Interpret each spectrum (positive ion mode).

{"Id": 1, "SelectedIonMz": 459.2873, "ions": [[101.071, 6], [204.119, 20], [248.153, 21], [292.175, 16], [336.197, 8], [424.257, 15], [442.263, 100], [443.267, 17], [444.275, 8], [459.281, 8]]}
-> Ion formula probably C19H43N2O10+. Another ion of the same compound would help confirm this. Confidence 0.52. Retention time: 152 s.
Assigned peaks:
101.071 C4H9N2O+
424.257 C19H38NO9+ loss of H2O + NH3
442.263 C19H40NO10+ loss of NH3

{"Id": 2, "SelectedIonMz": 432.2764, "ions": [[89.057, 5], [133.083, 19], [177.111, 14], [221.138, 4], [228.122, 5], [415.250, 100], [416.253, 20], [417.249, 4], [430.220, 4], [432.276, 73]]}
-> [M+NH4]+ of C18H38O10; best candidate, uncertain: Nonaethylene glycol, OCCOCCOCCOCCOCCOCCOCCOCCOCCO. Confidence 0.64. Retention time: 157 s.
Chance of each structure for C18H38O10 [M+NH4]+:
Nonaethylene glycol, OCCOCCOCCOCCOCCOCCOCCOCCOCCO 64%
other 36%
Assigned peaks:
177.111 C8H17O4+
221.138 C10H21O5+
228.122 C11H18NO4+
415.250 C18H39O10+ loss of NH3
432.276 C18H42NO10+ precursor

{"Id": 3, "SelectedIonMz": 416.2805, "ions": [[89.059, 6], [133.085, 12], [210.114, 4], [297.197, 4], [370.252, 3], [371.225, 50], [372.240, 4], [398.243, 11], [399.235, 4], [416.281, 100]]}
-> Mass differences fit C2H7N to 371.225. By mass alone: 89.059 C4H9O2+. Retention time: 146 s.

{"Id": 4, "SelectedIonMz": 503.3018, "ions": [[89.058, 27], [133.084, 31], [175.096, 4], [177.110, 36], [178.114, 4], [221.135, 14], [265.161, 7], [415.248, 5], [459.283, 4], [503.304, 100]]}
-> undecaethylene glycol, OCCOCCOCCOCCOCCOCCOCCOCCOCCOCCOCCO; C22H46O12, [M+H]+. No standard was run. Likely class: Organooxygen compounds. Confidence 0.92. Retention time: 167 s.
Chance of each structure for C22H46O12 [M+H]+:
undecaethylene glycol, OCCOCCOCCOCCOCCOCCOCCOCCOCCOCCOCCO 92%
other 8%
Assigned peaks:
89.058 C4H9O2+ (*CCOCCO)
133.084 C6H13O3+ (*CCOCCOCCO)
175.096 C8H15O4+
459.283 C20H43O11+ loss of C2H4O
503.304 C22H47O12+ precursor

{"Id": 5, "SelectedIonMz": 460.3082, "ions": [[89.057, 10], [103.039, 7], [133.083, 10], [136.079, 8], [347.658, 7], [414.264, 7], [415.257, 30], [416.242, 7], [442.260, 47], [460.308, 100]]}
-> Mass differences fit C2H6O to 414.264. Retention time: 158 s.

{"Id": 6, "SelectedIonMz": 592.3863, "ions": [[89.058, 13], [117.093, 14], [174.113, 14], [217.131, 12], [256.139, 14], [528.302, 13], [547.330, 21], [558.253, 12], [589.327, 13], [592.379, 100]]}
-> Mass differences fit C2H7N to 547.330. By mass alone: 117.093 C6H13O2+. Retention time: 175 s.

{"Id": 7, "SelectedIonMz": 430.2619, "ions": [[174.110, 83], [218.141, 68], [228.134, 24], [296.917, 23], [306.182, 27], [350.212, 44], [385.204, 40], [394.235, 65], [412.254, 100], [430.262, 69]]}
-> Mass differences fit H2O to 412.254, C2H7N to 385.204. Retention time: 148 s.

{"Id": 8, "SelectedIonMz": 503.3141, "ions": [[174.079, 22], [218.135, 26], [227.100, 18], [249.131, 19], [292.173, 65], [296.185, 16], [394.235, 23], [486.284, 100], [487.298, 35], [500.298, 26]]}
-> Candidate ion formulas, none certain: C28H41F2N4O2+ (88% of fragment height); C25H47N2O6S+ (82% of fragment height). If C28H41F2N4O2+: main product ions: 394.235 C26H30F2N+, 249.131 C15H18FO2+. Mass differences fit NH3 to 486.284. Retention time: 159 s.

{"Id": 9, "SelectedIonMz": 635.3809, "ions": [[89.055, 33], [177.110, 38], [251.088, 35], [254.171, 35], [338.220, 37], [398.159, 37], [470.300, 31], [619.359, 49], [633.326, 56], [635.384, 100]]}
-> Composition C28H59O15+; not identified further. This scan alone may not settle the call. Much of the strong signal is not assigned to this ion. Retention time: 183 s.

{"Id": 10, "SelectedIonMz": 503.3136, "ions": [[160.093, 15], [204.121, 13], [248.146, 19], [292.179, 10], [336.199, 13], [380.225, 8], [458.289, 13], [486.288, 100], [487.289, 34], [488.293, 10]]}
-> Mass differences fit NH3 to 486.288, CH3NO to 458.289. Retention time: 158 s.

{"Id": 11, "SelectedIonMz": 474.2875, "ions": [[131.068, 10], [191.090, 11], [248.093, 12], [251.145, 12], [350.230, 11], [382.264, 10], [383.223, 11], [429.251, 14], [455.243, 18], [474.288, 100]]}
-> Mass differences fit C3H9NO2 to 383.223. Retention time: 158 s.

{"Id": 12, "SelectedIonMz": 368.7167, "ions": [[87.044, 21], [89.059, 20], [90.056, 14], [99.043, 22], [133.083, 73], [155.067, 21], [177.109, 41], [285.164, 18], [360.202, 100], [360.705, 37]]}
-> By mass alone: 90.056 C3H8NO2+, 89.059 C4H9O2+, 87.044 C4H7O2+. Often a marker: 89.059 (polyethylene glycol unit); isomers are possible. Retention time: 183 s.

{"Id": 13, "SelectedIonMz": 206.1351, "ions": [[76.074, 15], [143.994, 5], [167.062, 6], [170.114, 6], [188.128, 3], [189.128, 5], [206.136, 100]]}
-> Mass differences fit 2 H2O to 170.114. By mass alone: 76.074 C3H10NO+. Retention time: 144 s.

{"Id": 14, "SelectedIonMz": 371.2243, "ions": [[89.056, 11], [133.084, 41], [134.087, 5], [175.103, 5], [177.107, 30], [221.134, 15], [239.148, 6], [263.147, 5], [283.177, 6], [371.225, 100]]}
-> Composition C16H35O9+; not identified further. This scan alone may not settle the call. Retention time: 148 s.

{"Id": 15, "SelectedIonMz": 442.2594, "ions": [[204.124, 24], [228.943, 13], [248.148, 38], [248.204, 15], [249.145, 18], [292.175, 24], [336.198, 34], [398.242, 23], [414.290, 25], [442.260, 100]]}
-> Ion formula probably C19H40NO10+. This scan alone may not settle the call. Retention time: 152 s.

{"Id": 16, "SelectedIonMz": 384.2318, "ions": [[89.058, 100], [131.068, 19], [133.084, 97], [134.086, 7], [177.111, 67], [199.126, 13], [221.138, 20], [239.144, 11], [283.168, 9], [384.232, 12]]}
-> Ion formula probably C18H35NNaO6+. Another ion of the same compound would help confirm this. Confidence 0.64. Retention time: 193 s.
Assigned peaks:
89.058 C4H9O2+
177.111 C8H17O4+
221.138 C10H21O5+
384.232 C18H35NNaO6+ precursor

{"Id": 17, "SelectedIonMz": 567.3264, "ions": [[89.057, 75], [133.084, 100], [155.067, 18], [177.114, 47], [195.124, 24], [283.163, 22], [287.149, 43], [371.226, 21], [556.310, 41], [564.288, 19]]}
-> No annotation. Retention time: 197 s.

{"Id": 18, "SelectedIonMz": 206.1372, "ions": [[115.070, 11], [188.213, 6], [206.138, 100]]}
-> Composition C9H20NO4+; not identified further. This scan alone may not settle the call. Retention time: 210 s.

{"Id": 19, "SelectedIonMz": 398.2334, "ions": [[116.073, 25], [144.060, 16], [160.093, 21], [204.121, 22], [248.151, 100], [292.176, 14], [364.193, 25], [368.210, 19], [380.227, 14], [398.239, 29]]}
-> Ion formula probably C17H36NO9+. This scan alone may not settle the call. Confidence 0.51. Retention time: 139 s.
Assigned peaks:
204.121 C9H18NO4+
248.151 C11H22NO5+
292.176 C13H26NO6+
364.193 C16H30NO8+ loss of CH6O
380.227 C17H34NO8+ loss of H2O
398.239 C17H36NO9+ precursor

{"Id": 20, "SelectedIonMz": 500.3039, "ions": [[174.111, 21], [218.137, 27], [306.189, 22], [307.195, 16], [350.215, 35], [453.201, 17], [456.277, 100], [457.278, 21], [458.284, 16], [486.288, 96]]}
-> Ion formula probably C22H46NO11+. Another ion of the same compound would help confirm this. Confidence 0.67. Retention time: 155 s.
Assigned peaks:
174.111 C8H16NO3+
218.137 C10H20NO4+
306.189 C14H28NO6+
350.215 C16H32NO7+
456.277 C20H42NO10+ loss of C2H4O
486.288 C21H44NO11+ loss of CH2

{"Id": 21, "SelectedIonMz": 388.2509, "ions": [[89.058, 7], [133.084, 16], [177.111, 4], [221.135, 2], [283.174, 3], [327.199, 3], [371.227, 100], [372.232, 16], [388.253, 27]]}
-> Likely Octaethylene glycol, OCCOCCOCCOCCOCCOCCOCCOCCO (C16H34O9, [M+NH4]+). Likely class: Organooxygen compounds. This scan alone may not settle the call. Confidence 0.82. Retention time: 147 s.
Chance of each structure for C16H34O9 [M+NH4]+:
Octaethylene glycol, OCCOCCOCCOCCOCCOCCOCCOCCO 82%
other 18%
Assigned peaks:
177.111 C8H17O4+ (*CCOCCOCCOCCO)
371.227 C16H35O9+ loss of NH3
388.253 C16H38NO9+ precursor

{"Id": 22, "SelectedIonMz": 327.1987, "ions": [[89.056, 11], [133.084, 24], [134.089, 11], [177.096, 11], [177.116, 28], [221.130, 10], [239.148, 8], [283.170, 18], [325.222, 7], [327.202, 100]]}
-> Composition C14H31O8+; not identified further. This scan alone may not settle the call. Retention time: 138 s.

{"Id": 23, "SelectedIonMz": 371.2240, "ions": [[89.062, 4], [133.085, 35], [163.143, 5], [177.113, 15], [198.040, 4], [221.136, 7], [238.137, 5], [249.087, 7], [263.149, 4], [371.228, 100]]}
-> Composition C16H35O9+; not identified further. This scan alone may not settle the call. Confidence 0.92. Retention time: 146 s.
Assigned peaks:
133.085 C6H13O3+
177.113 C8H17O4+
221.136 C10H21O5+
371.228 C16H35O9+ precursor

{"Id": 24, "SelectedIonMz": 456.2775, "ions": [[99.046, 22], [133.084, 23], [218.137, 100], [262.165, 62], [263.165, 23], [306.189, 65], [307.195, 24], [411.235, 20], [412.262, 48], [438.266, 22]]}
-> Ion formula probably C20H42NO10+. Another ion of the same compound would help confirm this. Confidence 0.89. Retention time: 154 s.
Assigned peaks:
133.084 C6H13O3+
218.137 C10H20NO4+
262.165 C12H24NO5+
306.189 C14H28NO6+
438.266 C20H40NO9+ loss of H2O

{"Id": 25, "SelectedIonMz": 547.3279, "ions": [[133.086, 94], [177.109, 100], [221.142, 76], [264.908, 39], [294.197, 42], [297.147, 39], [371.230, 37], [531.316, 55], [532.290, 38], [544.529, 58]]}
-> Ion formula probably C24H51O13+. This scan alone may not settle the call. Much of the strong signal is not assigned to this ion. Retention time: 174 s.

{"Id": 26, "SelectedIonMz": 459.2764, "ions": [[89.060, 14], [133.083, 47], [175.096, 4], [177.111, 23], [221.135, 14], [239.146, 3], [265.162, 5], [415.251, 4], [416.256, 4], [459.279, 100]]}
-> Composition C20H43O11+; not identified further. This scan alone may not settle the call. Retention time: 162 s.

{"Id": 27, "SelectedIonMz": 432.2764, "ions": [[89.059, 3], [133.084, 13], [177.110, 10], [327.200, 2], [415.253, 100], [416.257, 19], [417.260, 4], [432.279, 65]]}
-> Likely Nonaethylene glycol, OCCOCCOCCOCCOCCOCCOCCOCCOCCO (C18H38O10, [M+NH4]+). Likely class: Organooxygen compounds. Confidence 0.87. Retention time: 156 s.
Chance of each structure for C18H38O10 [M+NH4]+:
Nonaethylene glycol, OCCOCCOCCOCCOCCOCCOCCOCCOCCO 87%
other 13%
Assigned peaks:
133.084 C6H13O3+ (*CCOCCOCCO)
177.110 C8H17O4+ (*CCOCCOCCOCCO)
415.253 C18H39O10+ loss of NH3
432.279 C18H42NO10+ precursor

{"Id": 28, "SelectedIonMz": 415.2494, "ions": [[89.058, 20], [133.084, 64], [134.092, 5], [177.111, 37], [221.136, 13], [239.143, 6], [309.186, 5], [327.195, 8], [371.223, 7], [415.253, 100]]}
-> Likely Nonaethylene glycol, OCCOCCOCCOCCOCCOCCOCCOCCOCCO (C18H38O10, [M+H]+). This scan alone may not settle the call. Confidence 0.74. Retention time: 156 s.
Chance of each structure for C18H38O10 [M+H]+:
Nonaethylene glycol, OCCOCCOCCOCCOCCOCCOCCOCCOCCO 74%
OCCOCCOCCOCC(COCCO)COCCOCCOCCO 8%
other 18%
Assigned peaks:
89.058 C4H9O2+ (*CCOCCO)
133.084 C6H13O3+ (*CCOCCOCCO)
177.111 C8H17O4+ (*CCOCCOCCOCCO)
221.136 C10H21O5+ (*CCOCCOCCOCCOCCO)
371.223 C16H35O9+ loss of C2H4O
415.253 C18H39O10+ precursor

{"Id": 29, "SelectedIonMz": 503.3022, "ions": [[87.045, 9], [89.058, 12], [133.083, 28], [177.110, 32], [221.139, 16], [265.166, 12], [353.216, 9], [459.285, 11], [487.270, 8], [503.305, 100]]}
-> Likely undecaethylene glycol, OCCOCCOCCOCCOCCOCCOCCOCCOCCOCCOCCO (C22H46O12, [M+H]+). Retention time: 169 s.

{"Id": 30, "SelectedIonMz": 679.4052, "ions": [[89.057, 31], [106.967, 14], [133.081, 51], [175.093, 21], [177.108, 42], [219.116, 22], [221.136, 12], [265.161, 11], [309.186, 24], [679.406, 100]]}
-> Ion formula probably C30H63O16+. This scan alone may not settle the call. Retention time: 186 s.

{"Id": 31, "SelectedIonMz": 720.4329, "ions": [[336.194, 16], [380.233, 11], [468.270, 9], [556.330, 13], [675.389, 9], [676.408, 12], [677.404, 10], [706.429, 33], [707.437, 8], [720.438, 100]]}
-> Ion formula probably C32H66NO16+. Another ion of the same compound would help confirm this. Confidence 0.54. Retention time: 180 s.
Assigned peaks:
336.194 C22H26NO2+
556.330 C25H50NO12+
676.408 C30H62NO15+ loss of C2H4O
706.429 C31H64NO16+ loss of CH2
720.438 C32H66NO16+ precursor

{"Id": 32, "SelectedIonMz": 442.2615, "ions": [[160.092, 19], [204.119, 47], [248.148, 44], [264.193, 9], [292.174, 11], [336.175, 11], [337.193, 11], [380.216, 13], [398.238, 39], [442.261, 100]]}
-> Ion formula probably C19H40NO10+. This scan alone may not settle the call. Retention time: 150 s.

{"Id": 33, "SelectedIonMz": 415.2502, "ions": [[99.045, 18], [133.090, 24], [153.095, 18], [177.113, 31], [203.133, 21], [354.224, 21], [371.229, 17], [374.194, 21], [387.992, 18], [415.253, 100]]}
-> Composition C18H39O10+; not identified further. This scan alone may not settle the call. Retention time: 158 s.

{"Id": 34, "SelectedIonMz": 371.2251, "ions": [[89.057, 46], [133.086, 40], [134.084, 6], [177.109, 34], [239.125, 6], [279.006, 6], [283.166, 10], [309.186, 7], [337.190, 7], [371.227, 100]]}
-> Composition C16H35O9+; not identified further. This scan alone may not settle the call. Retention time: 145 s.

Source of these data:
Species: Homo sapiens
Acquired on: maXis
Preparation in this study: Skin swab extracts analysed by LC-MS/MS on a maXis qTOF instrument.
Material: skin swab extract
Study: skin swabs
